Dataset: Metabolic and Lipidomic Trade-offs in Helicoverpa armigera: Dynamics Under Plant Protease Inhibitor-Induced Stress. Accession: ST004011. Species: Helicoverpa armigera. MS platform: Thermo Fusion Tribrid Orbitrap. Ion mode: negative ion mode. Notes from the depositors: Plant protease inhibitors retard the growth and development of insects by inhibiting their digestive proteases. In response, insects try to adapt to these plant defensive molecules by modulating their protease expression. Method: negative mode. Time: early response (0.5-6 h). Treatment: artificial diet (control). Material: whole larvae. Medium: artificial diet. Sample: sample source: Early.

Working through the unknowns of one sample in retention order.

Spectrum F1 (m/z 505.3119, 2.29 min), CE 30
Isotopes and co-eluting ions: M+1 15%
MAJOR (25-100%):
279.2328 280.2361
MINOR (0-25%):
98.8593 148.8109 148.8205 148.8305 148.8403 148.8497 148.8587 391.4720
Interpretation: The ion is C25H47NO7P-. What was isolated is the M+1 isotope of that ion.

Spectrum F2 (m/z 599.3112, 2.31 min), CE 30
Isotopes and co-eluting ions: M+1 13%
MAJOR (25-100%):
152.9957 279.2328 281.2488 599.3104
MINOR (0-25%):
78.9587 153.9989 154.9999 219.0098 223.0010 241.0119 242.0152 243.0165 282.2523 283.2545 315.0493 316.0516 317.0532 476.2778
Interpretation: Likely the lipid LPI 18:1 (C27H51O12P, [M-H]-). What was isolated is the M+2 isotope of that ion. Estimated probability 0.79.

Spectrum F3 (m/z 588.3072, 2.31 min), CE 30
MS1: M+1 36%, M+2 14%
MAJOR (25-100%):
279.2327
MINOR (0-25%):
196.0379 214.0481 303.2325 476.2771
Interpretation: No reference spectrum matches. Candidate ion formulas, none certain: C32H47NO7P-, score 0.28.

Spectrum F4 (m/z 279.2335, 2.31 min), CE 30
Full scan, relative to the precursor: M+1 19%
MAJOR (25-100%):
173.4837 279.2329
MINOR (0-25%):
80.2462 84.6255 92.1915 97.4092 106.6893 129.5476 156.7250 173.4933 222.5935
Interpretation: Best ion formula, uncertain: C18H31O2-. This scan alone may not settle the call.

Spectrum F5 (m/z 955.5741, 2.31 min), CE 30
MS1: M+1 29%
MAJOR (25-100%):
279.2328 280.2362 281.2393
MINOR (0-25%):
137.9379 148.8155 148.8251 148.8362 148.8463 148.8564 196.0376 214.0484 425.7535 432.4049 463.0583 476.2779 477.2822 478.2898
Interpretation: Best ion formula, uncertain: C46H87N2O14P2-. What was isolated is the M+2 isotope of that ion. Estimated probability 0.55.

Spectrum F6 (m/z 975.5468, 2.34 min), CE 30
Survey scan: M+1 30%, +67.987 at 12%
MAJOR (25-100%):
279.2326 [C18H31O2-]
MINOR (0-25%):
79.0645 179.1080 186.8161 209.0381 214.0477 443.2027 476.2779 486.3696 495.5662 509.3308 809.3974
Interpretation: Best ion formula, uncertain: C46H86N2NaO14P2-. This ion alone may not settle the call. Estimated probability 0.82.

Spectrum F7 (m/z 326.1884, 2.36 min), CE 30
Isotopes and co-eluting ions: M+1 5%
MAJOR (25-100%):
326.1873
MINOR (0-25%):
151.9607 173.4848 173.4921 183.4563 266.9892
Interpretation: The ion is C18H29O3S-. What was isolated is the M+1 isotope of that ion.

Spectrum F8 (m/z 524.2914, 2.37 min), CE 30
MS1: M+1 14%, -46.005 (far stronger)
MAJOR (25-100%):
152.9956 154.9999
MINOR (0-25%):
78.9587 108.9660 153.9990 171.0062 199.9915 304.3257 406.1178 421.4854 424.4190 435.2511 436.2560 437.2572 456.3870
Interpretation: The ion is C24H45NO9P-. Likely class: Glycerophospholipids. What was isolated is the M+2 isotope of that ion. Estimated probability 0.96.

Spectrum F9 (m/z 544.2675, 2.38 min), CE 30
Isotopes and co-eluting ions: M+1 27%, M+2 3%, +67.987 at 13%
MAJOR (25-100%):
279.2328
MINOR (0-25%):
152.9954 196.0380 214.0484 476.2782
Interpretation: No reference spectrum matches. Candidate ion formulas, none certain: C26H43NO9P-, score 0.86. The first would be C26H44NO9P as [M-H]-.

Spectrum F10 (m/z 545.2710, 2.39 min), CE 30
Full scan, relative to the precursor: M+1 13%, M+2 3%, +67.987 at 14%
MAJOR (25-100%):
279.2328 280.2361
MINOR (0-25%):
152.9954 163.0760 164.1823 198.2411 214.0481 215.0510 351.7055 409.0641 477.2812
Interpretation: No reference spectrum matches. No formula scored well.

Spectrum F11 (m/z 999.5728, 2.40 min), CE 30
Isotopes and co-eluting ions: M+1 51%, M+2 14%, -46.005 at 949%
MAJOR (25-100%):
152.9956 [C3H6O5P-] 435.2515
MINOR (0-25%):
95.0945 171.0068 [C3H8O6P-] 204.0825 229.7908 239.8152 279.2330 [C18H31O2-] 280.2368 281.2395 297.9860 353.7494 465.3432 522.2856 595.4515 608.1066 800.5743
Interpretation: Best ion formula, uncertain: C47H89N2O16P2-. This ion alone may not settle the call. Estimated probability 0.76.

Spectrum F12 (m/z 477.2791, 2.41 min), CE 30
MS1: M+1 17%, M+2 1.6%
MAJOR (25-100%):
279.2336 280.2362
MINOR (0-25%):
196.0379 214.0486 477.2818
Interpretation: The ion is C23H43NO7P-. What was isolated is the M+1 isotope of that ion.

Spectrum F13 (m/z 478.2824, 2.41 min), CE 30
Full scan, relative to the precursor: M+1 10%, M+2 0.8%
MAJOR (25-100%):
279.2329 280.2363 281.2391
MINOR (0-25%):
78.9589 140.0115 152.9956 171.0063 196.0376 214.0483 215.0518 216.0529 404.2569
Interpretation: Likely the lipid LPE 18:2 (C23H44NO7P, [M-H]-). What was isolated is the M+2 isotope of that ion. Estimated probability 0.76.

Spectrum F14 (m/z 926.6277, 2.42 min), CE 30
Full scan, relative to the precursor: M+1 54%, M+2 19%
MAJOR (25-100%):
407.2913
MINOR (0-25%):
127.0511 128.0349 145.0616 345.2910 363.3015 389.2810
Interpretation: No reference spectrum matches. No formula scored well.

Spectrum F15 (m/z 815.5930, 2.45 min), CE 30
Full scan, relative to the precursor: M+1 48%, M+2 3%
MAJOR (25-100%):
407.2912 [C23H39N2O4-]
MINOR (0-25%):
127.0511 [C5H7N2O2-] 128.0347 145.0616 [C5H9N2O3-] 345.2907 [C22H37N2O-] 363.3012 389.2806 [C23H37N2O3-]
Interpretation: Best ion formula, uncertain: C46H79N4O8-. Estimated probability 0.66.
